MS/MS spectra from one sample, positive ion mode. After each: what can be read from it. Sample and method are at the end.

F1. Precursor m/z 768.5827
158.9671	14
184.0740	100
185.0843	14
200.9614	8
216.9154	7
231.0885	13
294.9362	7
308.9091	10
311.2114	10
357.9150	9
387.8965	7
411.9358	9
414.8857	9
430.9197	11
459.3205	7	C25H48O5P+
524.4863	9	C36H62NO+
524.8874	12
559.7344	9
568.3126	13
634.8671	8
752.8078	10
768.5813	17	precursor
Annotation: Tentative composition C44H83NO7P+. (p = 0.58). Eluted at 8.3 min.

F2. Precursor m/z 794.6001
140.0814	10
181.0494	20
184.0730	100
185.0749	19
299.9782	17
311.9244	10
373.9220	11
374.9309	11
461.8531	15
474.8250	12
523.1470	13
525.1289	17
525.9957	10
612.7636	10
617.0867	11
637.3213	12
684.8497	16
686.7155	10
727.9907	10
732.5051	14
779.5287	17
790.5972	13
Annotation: A weak lead: PC O-38:5, C46H84NO7P, [M+H]+. Some main peaks are unassigned, so the spectrum may be mixed. Eluted at 8.0 min.

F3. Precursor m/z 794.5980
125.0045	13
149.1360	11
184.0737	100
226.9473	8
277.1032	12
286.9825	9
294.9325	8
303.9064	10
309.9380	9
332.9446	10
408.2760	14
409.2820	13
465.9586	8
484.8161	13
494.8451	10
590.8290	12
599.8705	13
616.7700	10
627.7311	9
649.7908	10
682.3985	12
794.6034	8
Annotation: A weak lead: PC O-38:5, C46H84NO7P, [M+H]+. Eluted at 7.7 min.

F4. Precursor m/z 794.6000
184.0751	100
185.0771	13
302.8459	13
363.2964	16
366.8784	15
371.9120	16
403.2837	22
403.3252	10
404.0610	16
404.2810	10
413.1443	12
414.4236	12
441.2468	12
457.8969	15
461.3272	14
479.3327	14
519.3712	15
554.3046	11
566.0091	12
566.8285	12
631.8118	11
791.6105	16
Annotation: A weak lead: PC O-38:5, C46H84NO7P, [M+H]+. Eluted at 8.1 min.

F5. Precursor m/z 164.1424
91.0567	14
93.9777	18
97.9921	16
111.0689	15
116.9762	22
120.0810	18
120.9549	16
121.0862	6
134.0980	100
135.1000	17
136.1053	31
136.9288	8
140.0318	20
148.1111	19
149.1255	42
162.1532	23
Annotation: Tentative composition C11H18N+. Some main peaks are unassigned, so the spectrum may be mixed. Eluted at 7.4 min.

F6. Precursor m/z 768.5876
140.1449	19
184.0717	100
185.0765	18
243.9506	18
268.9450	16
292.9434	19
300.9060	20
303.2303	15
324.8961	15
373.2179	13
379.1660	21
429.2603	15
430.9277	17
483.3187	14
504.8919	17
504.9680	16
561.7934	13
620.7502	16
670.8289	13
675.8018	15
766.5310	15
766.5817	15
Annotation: A weak lead: PC O-36:4, C44H83NO7P, [M]+. Eluted at 8.2 min.

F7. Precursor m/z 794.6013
104.1052	9	C5H14NO+
143.0817	10
184.0733	100	C5H15NO4P+
246.9441	7
288.9213	8
295.1552	15
304.8895	7
381.8685	9
388.8654	7
413.2337	7
435.2770	9
519.2447	10
528.7841	9
550.7965	8
582.7167	8
592.7762	7
605.5732	7
613.4541	9	C35H66O6P+
731.5128	9
791.5776	15
792.4849	8
794.6125	16	precursor
Annotation: A weak lead: PC O-38:5, C46H84NO7P, [M+H]+. (p = 0.64). Eluted at 8.1 min.

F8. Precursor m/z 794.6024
110.0187	15
124.9980	13	C2H6O4P+
134.9983	11
155.1055	16	C9H15O2+
158.9735	16
184.0730	100	C5H15NO4P+
226.9476	14
262.9317	18
302.9189	10
331.2152	15
365.1387	12
378.9999	12
394.3434	11
412.1945	13
465.8180	12
518.3969	10	C28H57NO5P+
542.8154	12
608.5446	14
655.4146	10
790.5635	11
792.4623	10
794.5945	16
Annotation: Likely the lipid PC O-38:5 (C46H84NO7P, [M+H]+). (p = 0.75). Eluted at 8.1 min.

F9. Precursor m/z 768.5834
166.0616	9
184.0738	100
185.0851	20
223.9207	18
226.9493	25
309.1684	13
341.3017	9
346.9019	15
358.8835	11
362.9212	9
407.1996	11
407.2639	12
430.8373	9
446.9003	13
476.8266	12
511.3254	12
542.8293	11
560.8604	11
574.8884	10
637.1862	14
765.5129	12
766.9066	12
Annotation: Tentative composition C44H83NO7P+. Eluted at 8.1 min.

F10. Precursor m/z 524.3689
104.1062	54	C5H14NO+
104.1213	13
106.0512	11	C3H8NO3+
155.0113	19
173.0246	13
184.0737	100
185.0785	15
186.0751	12	C8H12NO4+
194.9331	11
247.9988	12
260.1153	12
303.2753	12
323.1729	11
331.3705	15
341.3051	60	C21H41O3+
342.3057	26
351.2256	15
354.2926	12
363.0383	12
413.2694	15	C19H42O7P+
422.8479	14
506.3507	19
Annotation: Tentative composition C26H55NO7P+. Likely class: Glycerophospholipids. (p = 0.89). Eluted at 6.9 min.

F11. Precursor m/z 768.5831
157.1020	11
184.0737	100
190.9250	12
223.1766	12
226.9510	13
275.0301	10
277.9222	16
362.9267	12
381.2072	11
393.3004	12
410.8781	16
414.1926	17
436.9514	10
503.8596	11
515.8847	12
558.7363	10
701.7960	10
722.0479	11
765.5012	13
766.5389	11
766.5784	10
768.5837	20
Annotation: Tentative composition C44H81NO7P+. What was isolated is the M+2 isotope of that ion. Eluted at 8.2 min.

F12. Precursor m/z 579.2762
115.0360	21	C3H8NaO3+
123.1138	18
203.1083	17	C13H15O2+
230.9937	26
231.9938	20
249.0111	32
249.0373	16
290.1637	21
341.0550	16
353.2686	100
354.2689	43
359.0550	19	C14H16O9P+
360.8462	16
393.2850	17
402.8615	16
453.2751	17
466.0409	16
472.8104	17
477.2303	20
479.2975	19
481.3257	23
546.3118	20
Annotation: Tentative composition C28H45NaO9P+. Another ion of the same compound would help confirm this. (p = 0.55). Eluted at 6.3 min.

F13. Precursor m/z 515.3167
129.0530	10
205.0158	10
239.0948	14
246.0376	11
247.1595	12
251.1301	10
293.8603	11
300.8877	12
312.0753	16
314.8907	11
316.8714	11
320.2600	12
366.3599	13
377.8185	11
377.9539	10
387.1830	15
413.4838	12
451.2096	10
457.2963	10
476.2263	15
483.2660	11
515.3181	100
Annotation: Tentative composition C25H48NaO9+. Another ion of the same compound would help confirm this. Some main peaks are unassigned, so the spectrum may be mixed. Eluted at 6.6 min.

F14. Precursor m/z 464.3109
95.0748	7
141.1267	7	C9H17O+
222.9449	7
266.2884	7
284.9363	6
292.2997	100	C20H38N+
293.3028	11
310.3127	27	C20H40NO+
311.3167	14
332.8067	6
345.2207	7	C18H34O4P+
352.8986	7
375.2082	8
377.2695	6
390.2773	18	C20H41NO4P+
391.1365	6
402.2665	6
407.3236	7
446.2938	6
447.3014	7
462.3405	7
464.3093	19	precursor
Annotation: A weak lead: LPE O-18:2, C23H46NO6P, [M+H]+. (p = 0.58). Eluted at 6.6 min.

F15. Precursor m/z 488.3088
105.1106	8
145.9981	9	C2H6NNaO3P+
176.9918	79	C3H7NaO5P+
178.9906	8
195.0057	8
232.0908	8
279.1876	9
314.7990	8
346.9793	7
350.1189	10
365.2992	12	C21H42NaO3+
368.1945	7
373.0872	10
383.1680	7
427.2648	16
428.2730	9
433.2815	8
445.2674	100	C21H43NaO6P+
446.2728	39
446.3230	8
449.7989	7
486.2632	8
Annotation: A weak lead: LPE O-18:1, C23H48NO6P, [M+Na]+. (p = 0.65). Eluted at 7.0 min.

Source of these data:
Organism or sample type: Acropora yongei
Instrument: maXis
This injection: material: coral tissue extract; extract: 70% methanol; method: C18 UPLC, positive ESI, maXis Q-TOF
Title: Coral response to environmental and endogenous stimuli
Keywords: coral, bleaching, growth, ontogeny
